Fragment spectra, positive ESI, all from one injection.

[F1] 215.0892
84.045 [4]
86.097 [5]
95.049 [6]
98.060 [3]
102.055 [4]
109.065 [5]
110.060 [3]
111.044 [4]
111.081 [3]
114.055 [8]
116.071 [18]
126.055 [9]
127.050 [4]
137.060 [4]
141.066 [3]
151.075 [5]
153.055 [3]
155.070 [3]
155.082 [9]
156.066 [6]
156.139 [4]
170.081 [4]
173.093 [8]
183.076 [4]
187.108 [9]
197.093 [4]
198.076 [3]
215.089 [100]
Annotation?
Fragments with one fitting formula: 173.093 C7H13N2O3+, 170.081 C8H12NO3+, 156.066 C7H10NO3+, 155.082 C7H11N2O2+, 141.066 C6H9N2O2+, 110.060 C6H8NO+, 98.060 C5H8NO+, 84.045 C4H6NO+. Formula: undetermined. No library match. Retention time: 66 s.

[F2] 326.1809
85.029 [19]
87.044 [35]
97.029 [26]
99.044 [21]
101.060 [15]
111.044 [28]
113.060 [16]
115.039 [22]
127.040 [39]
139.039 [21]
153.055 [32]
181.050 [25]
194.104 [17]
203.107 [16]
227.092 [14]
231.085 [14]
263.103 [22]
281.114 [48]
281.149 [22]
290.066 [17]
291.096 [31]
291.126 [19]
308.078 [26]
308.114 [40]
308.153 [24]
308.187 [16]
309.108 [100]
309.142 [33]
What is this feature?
Tentative composition C13H28NO8+. This spectrum alone may not be enough to confirm it. Retention time: 72 s.

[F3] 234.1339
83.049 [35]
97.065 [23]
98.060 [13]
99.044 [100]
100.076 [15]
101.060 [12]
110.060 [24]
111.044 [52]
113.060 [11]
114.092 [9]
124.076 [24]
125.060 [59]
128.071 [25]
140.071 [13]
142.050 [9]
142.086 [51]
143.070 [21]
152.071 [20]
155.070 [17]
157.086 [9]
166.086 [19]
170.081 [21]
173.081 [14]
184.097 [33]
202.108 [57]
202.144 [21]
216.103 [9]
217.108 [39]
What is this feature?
[M+H]+ of C10H19NO5; a weak lead is N-(4-hydroxy-2,5-dimethoxy-6-methyloxan-3-yl)acetamide, COC1OC(C)C(OC)C(O)C1NC(C)=O or something close to it. Retention time: 76 s.
Fragment ions: 217.108 C10H17O5+ | 202.108 C9H16NO4+ | 184.097 C9H14NO3+ | 173.081 C8H13O4+ | 170.081 C8H12NO3+ | 166.086 C9H12NO2+ | 157.086 C8H13O3+ | 155.070 C8H11O3+ | 152.071 C8H10NO2+ | 143.070 C7H11O3+ | 142.086 C7H12NO2+ | 140.071 C7H10NO2+ | 128.071 C6H10NO2+ | 125.060 C7H9O2+ | 124.076 C7H10NO+ | 114.092 C6H12NO+ | 113.060 C6H9O2+ | 111.044 C6H7O2+ | 110.060 C6H8NO+ | 101.060 C5H9O2+ | 100.076 C5H10NO+ | 99.044 C5H7O2+ | 98.060 C5H8NO+ | 97.065 C6H9O+ | 83.049 C5H7O+

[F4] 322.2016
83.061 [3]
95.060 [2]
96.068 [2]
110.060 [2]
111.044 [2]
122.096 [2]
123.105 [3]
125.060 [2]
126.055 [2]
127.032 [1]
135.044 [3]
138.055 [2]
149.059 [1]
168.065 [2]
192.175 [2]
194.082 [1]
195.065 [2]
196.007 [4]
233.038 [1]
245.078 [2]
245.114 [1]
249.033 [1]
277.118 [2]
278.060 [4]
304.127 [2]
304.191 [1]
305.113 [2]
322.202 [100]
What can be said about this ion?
Tentative composition C18H28NO4+. This scan alone may not settle the call. Retention time: 82 s.
Fragment ions: 322.202 C18H28NO4+ precursor | 304.191 C18H26NO3+ | 195.065 C10H11O4+ | 194.082 C10H12NO3+ | 192.175 C13H22N+ | 168.065 C8H10NO3+ | 149.059 C9H9O2+ | 138.055 C7H8NO2+ | 135.044 C8H7O2+ | 126.055 C6H8NO2+ | 125.060 C7H9O2+ | 122.096 C8H12N+ | 111.044 C6H7O2+ | 110.060 C6H8NO+

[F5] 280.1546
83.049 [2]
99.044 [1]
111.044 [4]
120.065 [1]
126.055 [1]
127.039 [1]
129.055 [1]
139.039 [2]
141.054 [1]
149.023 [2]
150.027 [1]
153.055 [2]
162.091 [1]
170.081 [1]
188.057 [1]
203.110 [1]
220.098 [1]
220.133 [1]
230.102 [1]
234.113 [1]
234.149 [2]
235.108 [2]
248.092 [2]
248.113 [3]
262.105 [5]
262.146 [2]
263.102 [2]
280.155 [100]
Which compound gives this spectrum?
Tentative composition C15H22NO4+. Retention time: 75 s.
Fragment ions: 280.155 C15H22NO4+ precursor | 234.149 C14H20NO2+ | 234.113 C13H16NO3+ | 220.133 C13H18NO2+ | 220.098 C12H14NO3+ | 170.081 C8H12NO3+ | 162.091 C10H12NO+ | 153.055 C8H9O3+ | 149.023 C8H5O3+ | 141.054 C7H9O3+ | 139.039 C7H7O3+ | 129.055 C6H9O3+ | 127.039 C6H7O3+ | 126.055 C6H8NO2+ | 120.065 C4H10NO3+ | 111.044 C6H7O2+ | 99.044 C5H7O2+ | 83.049 C5H7O+

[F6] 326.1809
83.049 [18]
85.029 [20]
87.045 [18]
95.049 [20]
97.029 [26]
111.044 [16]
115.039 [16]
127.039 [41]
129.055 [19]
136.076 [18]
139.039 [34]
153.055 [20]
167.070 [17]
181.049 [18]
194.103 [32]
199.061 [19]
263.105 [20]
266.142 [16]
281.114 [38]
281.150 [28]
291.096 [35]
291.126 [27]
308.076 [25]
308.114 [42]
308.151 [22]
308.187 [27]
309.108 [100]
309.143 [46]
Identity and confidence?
Tentative composition C13H28NO8+. This spectrum alone may not be enough to confirm it. Retention time: 85 s.

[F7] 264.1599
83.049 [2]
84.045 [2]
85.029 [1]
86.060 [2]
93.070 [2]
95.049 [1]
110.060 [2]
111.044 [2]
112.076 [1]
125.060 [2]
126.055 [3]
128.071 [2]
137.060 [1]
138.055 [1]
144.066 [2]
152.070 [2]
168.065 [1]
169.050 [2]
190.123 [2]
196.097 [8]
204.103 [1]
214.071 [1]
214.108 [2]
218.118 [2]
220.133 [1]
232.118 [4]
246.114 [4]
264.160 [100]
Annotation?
Tentative composition C15H22NO3+. Retention time: 48 s.
Fragment ions: 264.160 C15H22NO3+ precursor | 220.133 C13H18NO2+ | 218.118 C13H16NO2+ | 204.103 C12H14NO2+ | 196.097 C10H14NO3+ | 190.123 C12H16NO+ | 168.065 C8H10NO3+ | 152.070 C8H10NO2+ | 144.066 C6H10NO3+ | 138.055 C7H8NO2+ | 137.060 C8H9O2+ | 128.071 C6H10NO2+ | 126.055 C6H8NO2+ | 125.060 C7H9O2+ | 112.076 C6H10NO+ | 111.044 C6H7O2+ | 110.060 C6H8NO+ | 95.049 C6H7O+ | 93.070 C7H9+ | 86.060 C4H8NO+ | 85.029 C4H5O2+ | 84.045 C4H6NO+ | 83.049 C5H7O+

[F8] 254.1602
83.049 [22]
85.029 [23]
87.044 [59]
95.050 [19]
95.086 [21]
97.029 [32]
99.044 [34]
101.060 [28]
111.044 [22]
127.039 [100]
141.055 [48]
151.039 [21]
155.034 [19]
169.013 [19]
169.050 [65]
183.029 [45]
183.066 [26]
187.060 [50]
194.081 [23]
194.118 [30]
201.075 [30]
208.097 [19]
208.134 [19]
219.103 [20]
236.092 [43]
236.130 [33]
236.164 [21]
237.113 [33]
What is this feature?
Tentative composition C10H24NO6+. This spectrum alone may not be enough to confirm it. Retention time: 48 s.

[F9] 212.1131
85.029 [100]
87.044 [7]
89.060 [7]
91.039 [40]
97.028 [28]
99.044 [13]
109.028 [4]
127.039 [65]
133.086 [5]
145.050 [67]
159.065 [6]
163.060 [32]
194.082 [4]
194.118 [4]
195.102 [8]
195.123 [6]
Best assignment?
[M+NH4]+ of C7H14O6; a weak lead is Methyl beta-galactoside, COC1OC(CO)C(O)C(O)C1O or something close to it. Retention time: 52 s.
Possible structures for C7H14O6 [M+NH4]+ (probability): 0.50 Methyl beta-galactoside, COC1OC(CO)C(O)C(O)C1O | 0.11 1-(5-hydroxy-4-methoxy-1,3-dioxan-2-yl)ethane-1,2-diol, COC1OC(C(O)CO)OCC1O | 0.39 not listed
Fragment ions: 163.060 C6H11O5+ | 159.065 C7H11O4+ | 145.050 C6H9O4+ | 133.086 C6H13O3+ | 127.039 C6H7O3+ | 109.028 C6H5O2+ | 99.044 C5H7O2+ | 97.028 C5H5O2+ | 91.039 C3H7O3+ | 89.060 C4H9O2+ | 87.044 C4H7O2+ | 85.029 C4H5O2+

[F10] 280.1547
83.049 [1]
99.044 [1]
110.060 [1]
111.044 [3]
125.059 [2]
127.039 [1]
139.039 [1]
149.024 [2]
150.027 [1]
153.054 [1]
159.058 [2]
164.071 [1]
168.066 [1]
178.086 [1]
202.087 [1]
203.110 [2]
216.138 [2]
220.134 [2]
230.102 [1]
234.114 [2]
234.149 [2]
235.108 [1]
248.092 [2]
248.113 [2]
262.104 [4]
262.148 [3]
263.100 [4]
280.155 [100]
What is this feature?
Tentative composition C15H22NO4+. Retention time: 84 s.
Fragment ions: 280.155 C15H22NO4+ precursor | 234.149 C14H20NO2+ | 234.114 C13H16NO3+ | 220.134 C13H18NO2+ | 216.138 C14H18NO+ | 202.087 C12H12NO2+ | 178.086 C10H12NO2+ | 168.066 C8H10NO3+ | 164.071 C9H10NO2+ | 153.054 C8H9O3+ | 149.024 C8H5O3+ | 139.039 C7H7O3+ | 127.039 C6H7O3+ | 125.059 C7H9O2+ | 111.044 C6H7O2+ | 110.060 C6H8NO+ | 99.044 C5H7O2+ | 83.049 C5H7O+

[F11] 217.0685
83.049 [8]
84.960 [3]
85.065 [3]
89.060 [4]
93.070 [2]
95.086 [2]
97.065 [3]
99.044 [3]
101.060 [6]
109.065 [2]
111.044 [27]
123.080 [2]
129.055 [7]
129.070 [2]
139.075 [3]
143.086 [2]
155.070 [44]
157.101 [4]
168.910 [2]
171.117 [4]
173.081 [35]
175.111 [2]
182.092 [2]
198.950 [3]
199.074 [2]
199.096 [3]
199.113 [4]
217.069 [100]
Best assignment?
Likely formula C7H14O6 ([M+Na]+, ion C7H14NaO6+). Retention time: 53 s.

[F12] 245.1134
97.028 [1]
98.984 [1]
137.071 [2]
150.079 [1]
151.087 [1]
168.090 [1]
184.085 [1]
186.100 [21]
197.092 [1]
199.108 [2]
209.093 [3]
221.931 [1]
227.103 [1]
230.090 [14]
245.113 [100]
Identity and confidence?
[M+H]+ of C10H16N2O5, probably Palythine, COC1=C(NCC(=O)O)CC(O)(CO)CC1=N. Retention time: 51 s.
Possible structures for C10H16N2O5 [M+H]+ (probability): 0.78 Palythine, COC1=C(NCC(=O)O)CC(O)(CO)CC1=N | 0.22 not listed
Fragment ions: 245.113 C10H17N2O5+ precursor | 230.090 C9H14N2O5+• | 227.103 C10H15N2O4+ | 209.093 C10H13N2O3+ | 199.108 C9H15N2O3+ | 197.092 C9H13N2O3+ | 151.087 C8H11N2O+ | 137.071 C7H9N2O+ | 97.028 C5H5O2+

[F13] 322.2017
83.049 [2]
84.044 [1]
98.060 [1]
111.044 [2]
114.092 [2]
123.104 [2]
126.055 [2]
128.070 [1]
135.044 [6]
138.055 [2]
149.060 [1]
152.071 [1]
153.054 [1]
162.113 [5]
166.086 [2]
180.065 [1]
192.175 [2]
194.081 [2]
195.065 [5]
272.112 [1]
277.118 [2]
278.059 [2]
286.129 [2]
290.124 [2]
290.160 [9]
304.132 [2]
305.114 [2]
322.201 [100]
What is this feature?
Composition C18H28NO4+; not identified further. Retention time: 66 s.
Fragment ions: 322.201 C18H28NO4+ precursor | 195.065 C10H11O4+ | 194.081 C10H12NO3+ | 192.175 C13H22N+ | 180.065 C9H10NO3+ | 166.086 C9H12NO2+ | 162.113 C7H16NO3+ | 153.054 C8H9O3+ | 152.071 C8H10NO2+ | 149.060 C9H9O2+ | 138.055 C7H8NO2+ | 135.044 C8H7O2+ | 128.070 C6H10NO2+ | 126.055 C6H8NO2+ | 114.092 C6H12NO+ | 111.044 C6H7O2+ | 98.060 C5H8NO+ | 84.044 C4H6NO+ | 83.049 C5H7O+

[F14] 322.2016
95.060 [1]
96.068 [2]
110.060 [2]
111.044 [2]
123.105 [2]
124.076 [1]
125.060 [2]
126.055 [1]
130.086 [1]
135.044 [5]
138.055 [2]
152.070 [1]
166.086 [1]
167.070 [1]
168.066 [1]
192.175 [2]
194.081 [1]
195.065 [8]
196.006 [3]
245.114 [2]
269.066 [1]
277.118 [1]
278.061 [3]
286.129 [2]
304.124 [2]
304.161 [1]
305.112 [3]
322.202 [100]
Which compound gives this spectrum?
Tentative composition C18H28NO4+. This scan alone may not settle the call. Retention time: 75 s.
Fragment ions: 322.202 C18H28NO4+ precursor | 195.065 C10H11O4+ | 194.081 C10H12NO3+ | 192.175 C13H22N+ | 168.066 C8H10NO3+ | 167.070 C9H11O3+ | 166.086 C9H12NO2+ | 152.070 C8H10NO2+ | 138.055 C7H8NO2+ | 135.044 C8H7O2+ | 130.086 C6H12NO2+ | 126.055 C6H8NO2+ | 125.060 C7H9O2+ | 124.076 C7H10NO+ | 111.044 C6H7O2+ | 110.060 C6H8NO+

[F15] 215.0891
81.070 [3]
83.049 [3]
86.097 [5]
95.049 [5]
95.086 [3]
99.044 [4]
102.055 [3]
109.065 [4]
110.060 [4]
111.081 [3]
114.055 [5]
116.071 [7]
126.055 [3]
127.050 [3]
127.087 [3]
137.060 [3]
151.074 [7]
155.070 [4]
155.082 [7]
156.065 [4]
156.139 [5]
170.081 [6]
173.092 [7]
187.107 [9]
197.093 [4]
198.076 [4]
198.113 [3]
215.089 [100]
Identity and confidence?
Mass differences fit CH2O2 + H2O to 151.074. Fragments with one fitting formula: 173.092 C7H13N2O3+, 170.081 C8H12NO3+, 156.065 C7H10NO3+, 155.082 C7H11N2O2+, 110.060 C6H8NO+. Formula: undetermined. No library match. Retention time: 72 s.

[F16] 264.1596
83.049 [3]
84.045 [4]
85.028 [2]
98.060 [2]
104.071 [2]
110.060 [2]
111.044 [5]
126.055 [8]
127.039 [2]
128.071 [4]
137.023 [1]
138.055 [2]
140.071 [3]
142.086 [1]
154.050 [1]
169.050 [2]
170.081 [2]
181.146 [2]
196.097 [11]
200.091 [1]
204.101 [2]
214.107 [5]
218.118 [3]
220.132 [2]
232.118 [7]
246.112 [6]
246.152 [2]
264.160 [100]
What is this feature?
Tentative composition C15H22NO3+. Retention time: 86 s.
Fragment ions: 264.160 C15H22NO3+ precursor | 218.118 C13H16NO2+ | 204.101 C12H14NO2+ | 196.097 C10H14NO3+ | 170.081 C8H12NO3+ | 154.050 C7H8NO3+ | 142.086 C7H12NO2+ | 140.071 C7H10NO2+ | 138.055 C7H8NO2+ | 137.023 C7H5O3+ | 128.071 C6H10NO2+ | 127.039 C6H7O3+ | 126.055 C6H8NO2+ | 111.044 C6H7O2+ | 110.060 C6H8NO+ | 104.071 C4H10NO2+ | 98.060 C5H8NO+ | 85.028 C4H5O2+ | 84.045 C4H6NO+ | 83.049 C5H7O+

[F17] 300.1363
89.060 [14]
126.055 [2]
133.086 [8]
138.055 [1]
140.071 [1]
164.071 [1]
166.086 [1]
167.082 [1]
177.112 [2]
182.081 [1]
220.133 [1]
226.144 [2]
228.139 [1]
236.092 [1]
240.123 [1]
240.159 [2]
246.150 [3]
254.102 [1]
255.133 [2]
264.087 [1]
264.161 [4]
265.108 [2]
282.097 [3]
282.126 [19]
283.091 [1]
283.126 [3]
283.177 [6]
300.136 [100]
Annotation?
Mass differences fit H2O to 282.126. Fragments with one fitting formula: 140.071 C7H10NO2+, 138.055 C7H8NO2+, 133.086 C6H13O3+, 126.055 C6H8NO2+, 89.060 C4H9O2+. Tentative formulas, best first: C14H23NO4P+ 0.90. If right, neutral C14H22NO4P, [M+H]+. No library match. Retention time: 83 s.

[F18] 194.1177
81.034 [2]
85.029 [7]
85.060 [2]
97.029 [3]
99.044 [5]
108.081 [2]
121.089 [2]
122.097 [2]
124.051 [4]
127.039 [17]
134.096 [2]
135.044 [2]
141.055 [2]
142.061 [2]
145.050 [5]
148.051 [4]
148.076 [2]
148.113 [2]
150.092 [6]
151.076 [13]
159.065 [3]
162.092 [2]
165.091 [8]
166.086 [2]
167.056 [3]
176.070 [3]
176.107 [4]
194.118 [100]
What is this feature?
Mass differences fit H2O to 176.107, CH4O to 162.092, C2H6O to 148.076, C3H9N to 135.044. Fragments with one fitting formula: 165.091 C10H13O2+, 151.076 C9H11O2+, 150.092 C9H12NO+, 148.113 C10H14N+, 134.096 C9H12N+, 124.051 C5H6N3O+, 122.097 C8H12N+, 108.081 C7H10N+, 99.044 C5H7O2+, 97.029 C5H5O2+, 85.029 C4H5O2+, 81.034 C5H5O+. Formula: undetermined. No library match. Retention time: 61 s.

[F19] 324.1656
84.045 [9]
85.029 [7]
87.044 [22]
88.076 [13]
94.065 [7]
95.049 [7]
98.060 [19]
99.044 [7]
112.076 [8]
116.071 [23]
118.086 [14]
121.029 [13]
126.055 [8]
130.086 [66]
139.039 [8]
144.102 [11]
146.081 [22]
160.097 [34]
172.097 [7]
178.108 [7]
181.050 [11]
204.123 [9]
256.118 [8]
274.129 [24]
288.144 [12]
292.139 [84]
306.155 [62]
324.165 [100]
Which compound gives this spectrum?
Composition C13H26NO8+; not identified further. This scan alone may not settle the call. Retention time: 54 s.
Fragment ions: 324.165 C13H26NO8+ precursor | 306.155 C13H24NO7+ | 292.139 C12H22NO7+ | 288.144 C13H22NO6+ | 274.129 C12H20NO6+ | 256.118 C12H18NO5+ | 204.123 C9H18NO4+ | 178.108 C7H16NO4+ | 172.097 C8H14NO3+ | 160.097 C7H14NO3+ | 146.081 C6H12NO3+ | 144.102 C7H14NO2+ | 139.039 C7H7O3+ | 130.086 C6H12NO2+ | 126.055 C6H8NO2+ | 121.029 C7H5O2+ | 118.086 C5H12NO2+ | 116.071 C5H10NO2+ | 112.076 C6H10NO+ | 99.044 C5H7O2+ | 98.060 C5H8NO+ | 95.049 C6H7O+ | 94.065 C6H8N+ | 88.076 C4H10NO+ | 87.044 C4H7O2+ | 85.029 C4H5O2+ | 84.045 C4H6NO+

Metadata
Source given for the study: Ocean Environmental Samples
Acquired on: Q Exactive
Sample metadata: method: Q Exactive
Title: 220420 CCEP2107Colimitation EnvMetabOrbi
Tags: Ocean
